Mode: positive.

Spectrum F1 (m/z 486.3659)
142.9384: 6.2
169.0408: 5.0
182.9724: 5.0
187.1482: 5.2 "C14H19+"
197.1549: 4.9 "C12H21O2+"
251.0356: 7.1
313.2945: 5.3
369.3098: 5.8 "C21H41N2O3+"
432.3210: 5.0 "C25H42N3O3+ loss of C4H6"
450.3445: 26.2
451.3347: 9.7 "C29H43N2O2+ loss of H2O + NH3"
458.1318: 5.0
468.3590: 41.8 "C29H46N3O2+ loss of H2O"
486.3717: 100.0 "C29H48N3O3+ (precursor)"
Call: Best ion formula, uncertain: C29H48N3O3+. A better scan would help confirm this. Confidence 0.64. RT = 4.3 min

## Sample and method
Organism or sample type: Homo sapiens
Acquired on: impact
Preparation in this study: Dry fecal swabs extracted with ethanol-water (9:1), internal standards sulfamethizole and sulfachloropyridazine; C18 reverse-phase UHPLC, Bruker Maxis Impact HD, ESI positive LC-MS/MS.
Clinical group: healthy
Material: feces
Method: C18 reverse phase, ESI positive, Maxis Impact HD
Time: day 0
Extract: ethanol-water (9:1)
Title: Malawi Legume Study
Repository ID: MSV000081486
